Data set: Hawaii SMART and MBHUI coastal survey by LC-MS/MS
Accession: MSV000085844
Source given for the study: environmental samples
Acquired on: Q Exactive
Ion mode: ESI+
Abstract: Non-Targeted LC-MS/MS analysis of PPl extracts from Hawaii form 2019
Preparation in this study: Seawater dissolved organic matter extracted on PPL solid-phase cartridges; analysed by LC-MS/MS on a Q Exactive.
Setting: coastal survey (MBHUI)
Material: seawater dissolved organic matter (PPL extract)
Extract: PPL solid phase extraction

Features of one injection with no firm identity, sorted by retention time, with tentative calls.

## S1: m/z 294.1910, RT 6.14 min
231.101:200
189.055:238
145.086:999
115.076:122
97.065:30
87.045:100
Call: Likely formula C13H24O6 ([M+NH4]+, ion C13H28NO6+). A better scan would help confirm this.
Peaks:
- 87.045 C4H7O2+
- 115.076 C6H11O2+
- 145.086 C7H13O3+

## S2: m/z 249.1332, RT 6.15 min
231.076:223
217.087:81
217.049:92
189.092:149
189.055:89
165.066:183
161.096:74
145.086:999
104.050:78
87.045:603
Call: Likely formula C11H20O6 ([M+H]+, ion C11H21O6+).
Peaks:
- 87.045 C4H7O2+
- 145.086 C7H13O3+

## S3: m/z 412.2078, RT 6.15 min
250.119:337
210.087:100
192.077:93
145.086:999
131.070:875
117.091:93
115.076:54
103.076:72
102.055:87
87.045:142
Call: Small ions: 145.086 C7H13O3+, 131.070 C6H11O3+, 117.091 C6H13O2+, 115.076 C6H11O2+, 103.076 C5H11O2+, 102.055 C4H8NO2+, 87.045 C4H7O2+.

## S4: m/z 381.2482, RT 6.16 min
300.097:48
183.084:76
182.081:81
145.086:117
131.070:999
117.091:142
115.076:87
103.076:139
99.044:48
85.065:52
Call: Likely formula C18H36O8 ([M+H]+, ion C18H37O8+).
Peaks:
- 85.065 C5H9O+
- 99.044 C5H7O2+
- 103.076 C5H11O2+
- 115.076 C6H11O2+
- 117.091 C6H13O2+
- 131.070 C6H11O3+
- 145.086 C7H13O3+
Chance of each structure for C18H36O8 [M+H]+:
- CC(O)COC(C)COC(C)COC(C)COC(C)COC(C)C(=O)O (in silico) 8%
- CC(O)COC(C)COC(C)COC(C)C(=O)OC(C)COC(C)CO 4%
- none of these 88%

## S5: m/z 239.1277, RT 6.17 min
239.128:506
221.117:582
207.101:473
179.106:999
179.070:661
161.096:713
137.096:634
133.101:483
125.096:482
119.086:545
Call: Likely formula C13H18O4 ([M+H]+, ion C13H19O4+). A better scan would help confirm this.
Peaks:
- 119.086 C9H11+
- 125.096 C8H13O+
- 133.101 C10H13+
- 137.096 C9H13O+
- 161.096 C11H13O+ (loss of C2H6O3)
- 179.070 C10H11O3+ (loss of C3H8O)
- 179.106 C11H15O2+ (loss of C2H4O2)
- 221.117 C13H17O3+ (loss of H2O)
- 239.128 C13H19O4+ precursor

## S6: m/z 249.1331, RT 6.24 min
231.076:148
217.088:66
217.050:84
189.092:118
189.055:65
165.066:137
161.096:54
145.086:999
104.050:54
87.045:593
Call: Likely formula C11H20O6 ([M+H]+, ion C11H21O6+).
Peaks:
- 87.045 C4H7O2+
- 145.086 C7H13O3+

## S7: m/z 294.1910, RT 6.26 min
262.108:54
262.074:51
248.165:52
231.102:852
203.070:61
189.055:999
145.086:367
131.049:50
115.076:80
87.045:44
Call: Tentative composition C13H28NO6+. This spectrum alone may not be enough to confirm it. Some main peaks are unassigned, so the spectrum may be mixed.

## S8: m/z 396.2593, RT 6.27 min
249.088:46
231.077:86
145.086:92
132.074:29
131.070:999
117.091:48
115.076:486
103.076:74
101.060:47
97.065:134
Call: Tentative composition C18H38NO8+.
Peaks:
- 97.065 C6H9O+
- 101.060 C5H9O2+
- 103.076 C5H11O2+
- 115.076 C6H11O2+
- 117.091 C6H13O2+
- 131.070 C6H11O3+
- 145.086 C7H13O3+

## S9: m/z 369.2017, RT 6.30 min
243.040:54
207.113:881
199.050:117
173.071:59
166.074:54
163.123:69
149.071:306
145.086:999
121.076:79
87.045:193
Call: Formula candidates: C18H29N2O6+ 0.59. If right, neutral C18H28N2O6, [M+H]+. Under C18H29N2O6+: fragments: 207.113 C11H15N2O2+, 199.050 C11H7N2O2+, 173.071 C10H9N2O+, 163.123 C10H15N2+, 149.071 C8H9N2O+, 145.086 C7H13O3+, 121.076 C7H9N2+, 87.045 C4H7O2+.

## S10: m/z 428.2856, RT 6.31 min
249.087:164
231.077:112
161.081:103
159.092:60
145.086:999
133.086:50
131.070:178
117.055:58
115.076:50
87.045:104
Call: Small ions: 145.086 C7H13O3+, 133.086 C6H13O3+, 131.070 C6H11O3+, 117.055 C5H9O3+, 87.045 C4H7O2+. Formula candidates: C19H42NO9+ 0.41.

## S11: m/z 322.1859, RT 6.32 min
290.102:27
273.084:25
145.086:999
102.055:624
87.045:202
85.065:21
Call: Formula candidates: C14H28NO7+ 0.89. Under C14H28NO7+: assigned ions: 145.086 C7H13O3+, 87.045 C4H7O2+.

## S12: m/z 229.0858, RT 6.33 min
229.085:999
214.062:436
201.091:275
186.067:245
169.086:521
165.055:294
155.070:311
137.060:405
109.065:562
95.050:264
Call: Losses from the precursor: CO to 201.091. Small ions: 109.065 C7H9O+, 95.050 C6H7O+.

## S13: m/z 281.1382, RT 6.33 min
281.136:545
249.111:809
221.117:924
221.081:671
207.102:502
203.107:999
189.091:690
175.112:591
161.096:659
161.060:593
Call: No confident match or formula.

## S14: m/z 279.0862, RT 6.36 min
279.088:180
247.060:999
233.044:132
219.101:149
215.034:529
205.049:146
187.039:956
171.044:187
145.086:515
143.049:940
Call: Likely formula C14H14O6 ([M+H]+, ion C14H15O6+).
Peaks:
- 143.049 C10H7O+
- 171.044 C11H7O2+
- 187.039 C11H7O3+ (loss of C3H8O3)
- 205.049 C11H9O4+ (loss of C3H6O2)
- 215.034 C12H7O4+ (loss of C2H8O2)
- 279.088 C14H15O6+ precursor

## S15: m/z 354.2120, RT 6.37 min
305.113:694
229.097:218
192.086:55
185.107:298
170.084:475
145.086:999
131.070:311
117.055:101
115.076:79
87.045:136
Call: Likely formula C15H28O8 ([M+NH4]+, ion C15H32NO8+). Some main peaks are unassigned, so the spectrum may be mixed.

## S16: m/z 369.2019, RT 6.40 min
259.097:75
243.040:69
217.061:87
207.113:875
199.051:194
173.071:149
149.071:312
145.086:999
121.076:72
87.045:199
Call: Small ions: 145.086 C7H13O3+, 121.076 C7H9N2+, 87.045 C4H7O2+.

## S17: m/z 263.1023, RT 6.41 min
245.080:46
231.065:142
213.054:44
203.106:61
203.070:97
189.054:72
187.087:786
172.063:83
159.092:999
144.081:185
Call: Tentative composition C13H15N2O4+.
Peaks:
- 144.081 C10H10N+
- 159.092 C10H11N2+
- 187.087 C11H11N2O+ (loss of C2H4O3)
- 189.054 C11H9O3+ (loss of C2H6N2O)

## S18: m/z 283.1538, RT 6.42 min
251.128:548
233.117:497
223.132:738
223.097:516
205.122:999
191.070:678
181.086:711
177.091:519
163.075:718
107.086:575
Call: Likely formula C15H22O5 ([M+H]+, ion C15H23O5+). A better scan would help confirm this.
Peaks:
- 107.086 C8H11+
- 163.075 C10H11O2+
- 177.091 C11H13O2+
- 181.086 C10H13O3+
- 205.122 C13H17O2+ (loss of C2H6O3)
- 223.097 C12H15O4+ (loss of C3H8O)
- 233.117 C14H17O3+ (loss of CH6O2)
- 251.128 C14H19O4+ (loss of CH4O)

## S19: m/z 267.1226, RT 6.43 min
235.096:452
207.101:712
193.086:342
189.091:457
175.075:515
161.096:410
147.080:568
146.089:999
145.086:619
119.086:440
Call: Composition C14H19O5+; not identified further.
Peaks:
- 119.086 C9H11+
- 145.086 C7H13O3+
- 147.080 C10H11O+
- 161.096 C11H13O+
- 175.075 C11H11O2+ (loss of C3H8O3)
- 189.091 C12H13O2+ (loss of C2H6O3)
- 193.086 C11H13O3+ (loss of C3H6O2)
- 207.101 C12H15O3+ (loss of C2H4O2)

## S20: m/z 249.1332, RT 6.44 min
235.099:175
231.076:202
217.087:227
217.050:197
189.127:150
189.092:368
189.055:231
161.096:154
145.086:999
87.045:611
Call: Likely formula C11H20O6 ([M+H]+, ion C11H21O6+).

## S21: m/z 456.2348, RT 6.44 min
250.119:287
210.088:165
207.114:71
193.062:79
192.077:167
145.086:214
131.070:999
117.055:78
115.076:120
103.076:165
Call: Likely formula C24H35NO6 ([M+Na]+, ion C24H35NNaO6+). Another ion of the same compound would help confirm this.
Peaks:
- 103.076 C5H11O2+
- 115.076 C6H11O2+
- 117.055 C5H9O3+
- 131.070 C6H11O3+
- 145.086 C7H13O3+

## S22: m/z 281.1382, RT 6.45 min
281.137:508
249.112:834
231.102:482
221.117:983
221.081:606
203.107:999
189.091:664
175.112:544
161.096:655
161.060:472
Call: Losses from the precursor: CH4O to 249.112, C2H4O2 to 221.117.

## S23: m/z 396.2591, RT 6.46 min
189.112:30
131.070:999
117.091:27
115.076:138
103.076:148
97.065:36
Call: Tentative composition C18H38NO8+.
Peaks:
- 103.076 C5H11O2+
- 115.076 C6H11O2+
- 131.070 C6H11O3+

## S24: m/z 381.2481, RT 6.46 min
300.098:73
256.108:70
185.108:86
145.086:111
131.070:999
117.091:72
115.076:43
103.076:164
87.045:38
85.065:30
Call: Likely formula C18H36O8 ([M+H]+, ion C18H37O8+).
Peaks:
- 103.076 C5H11O2+
- 115.076 C6H11O2+
- 117.091 C6H13O2+
- 131.070 C6H11O3+
- 145.086 C7H13O3+
Chance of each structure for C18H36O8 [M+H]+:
- CC(O)COC(C)COC(C)COC(C)COC(C)COC(C)C(=O)O (in silico) 8%
- CC(O)COC(C)COC(C)COC(C)C(=O)OC(C)COC(C)CO 4%
- none of these 88%

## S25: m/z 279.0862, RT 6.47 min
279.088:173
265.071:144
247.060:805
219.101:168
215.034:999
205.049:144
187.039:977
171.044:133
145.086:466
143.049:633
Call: Likely formula C14H14O6 ([M+H]+, ion C14H15O6+).
Peaks:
- 143.049 C10H7O+
- 171.044 C11H7O2+
- 187.039 C11H7O3+ (loss of C3H8O3)
- 205.049 C11H9O4+ (loss of C3H6O2)
- 215.034 C12H7O4+ (loss of C2H8O2)
- 265.071 C13H13O6+ (loss of CH2)
- 279.088 C14H15O6+ precursor

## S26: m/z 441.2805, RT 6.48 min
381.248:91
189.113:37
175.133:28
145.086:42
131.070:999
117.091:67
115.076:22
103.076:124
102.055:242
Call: Small ions: 131.070 C6H11O3+, 117.091 C6H13O2+, 103.076 C5H11O2+, 102.055 C4H8NO2+. Formula candidates: C19H41N2O9+ 0.33.

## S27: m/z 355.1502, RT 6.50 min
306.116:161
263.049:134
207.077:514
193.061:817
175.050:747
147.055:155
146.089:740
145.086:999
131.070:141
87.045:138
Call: Small ions: 145.086 C7H13O3+, 131.070 C6H11O3+, 87.045 C4H7O2+. Formula candidates: C16H23N2O7+ 0.15.

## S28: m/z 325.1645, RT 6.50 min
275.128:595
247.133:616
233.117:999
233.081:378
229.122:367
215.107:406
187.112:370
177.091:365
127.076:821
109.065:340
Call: Likely formula C17H24O6 ([M+H]+, ion C17H25O6+).
Peaks:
- 109.065 C7H9O+
- 127.076 C7H11O2+
- 177.091 C11H13O2+
- 187.112 C13H15O+
- 215.107 C14H15O2+
- 229.122 C15H17O2+ (loss of C2H8O4)
- 233.117 C14H17O3+ (loss of C3H8O3)
- 247.133 C15H19O3+ (loss of C2H6O3)
- 275.128 C16H19O4+ (loss of CH6O2)

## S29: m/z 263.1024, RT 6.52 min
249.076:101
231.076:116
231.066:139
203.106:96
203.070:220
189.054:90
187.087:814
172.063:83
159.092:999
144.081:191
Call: Tentative composition C13H15N2O4+.
Peaks:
- 144.081 C10H10N+
- 159.092 C10H11N2+
- 187.087 C11H11N2O+ (loss of C2H4O3)
- 189.054 C11H9O3+ (loss of C2H6N2O)
- 203.070 C12H11O3+ (loss of CH4N2O)

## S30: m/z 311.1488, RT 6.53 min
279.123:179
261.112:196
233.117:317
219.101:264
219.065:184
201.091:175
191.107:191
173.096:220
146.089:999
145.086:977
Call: Composition C16H23O6+; not identified further.
Peaks:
- 145.086 C7H13O3+
- 173.096 C12H13O+
- 191.107 C12H15O2+
- 201.091 C13H13O2+
- 233.117 C14H17O3+ (loss of C2H6O3)
- 261.112 C15H17O4+ (loss of CH6O2)
- 279.123 C15H19O5+ (loss of CH4O)

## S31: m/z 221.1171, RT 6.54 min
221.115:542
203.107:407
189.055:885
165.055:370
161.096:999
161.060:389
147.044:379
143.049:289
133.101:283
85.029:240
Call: Losses from the precursor: H2O to 203.107, C4H8 to 165.055, C2H4O2 to 161.096. Small ions: 133.101 C10H13+, 85.029 C4H5O2+.

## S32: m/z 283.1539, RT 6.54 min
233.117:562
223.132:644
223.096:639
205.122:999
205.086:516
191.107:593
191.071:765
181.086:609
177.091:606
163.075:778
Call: Likely formula C15H22O5 ([M+H]+, ion C15H23O5+).
Peaks:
- 163.075 C10H11O2+
- 177.091 C11H13O2+
- 181.086 C10H13O3+
- 191.107 C12H15O2+ (loss of C3H8O3)
- 205.086 C12H13O3+ (loss of C3H10O2)
- 205.122 C13H17O2+ (loss of C2H6O3)
- 223.096 C12H15O4+ (loss of C3H8O)
- 233.117 C14H17O3+ (loss of CH6O2)

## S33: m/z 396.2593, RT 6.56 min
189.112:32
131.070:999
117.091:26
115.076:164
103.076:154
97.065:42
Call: Tentative composition C18H38NO8+.
Peaks:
- 97.065 C6H9O+
- 103.076 C5H11O2+
- 115.076 C6H11O2+
- 131.070 C6H11O3+

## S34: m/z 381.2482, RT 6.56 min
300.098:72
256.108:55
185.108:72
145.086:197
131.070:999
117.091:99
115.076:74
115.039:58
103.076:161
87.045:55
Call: Likely formula C18H36O8 ([M+H]+, ion C18H37O8+).
Peaks:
- 87.045 C4H7O2+
- 103.076 C5H11O2+
- 115.039 C5H7O3+
- 115.076 C6H11O2+
- 117.091 C6H13O2+
- 131.070 C6H11O3+
- 145.086 C7H13O3+
Chance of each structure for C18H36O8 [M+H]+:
- CC(O)COC(C)COC(C)COC(C)COC(C)COC(C)C(=O)O (in silico) 8%
- CC(O)COC(C)COC(C)COC(C)C(=O)OC(C)COC(C)CO 4%
- none of these 88%
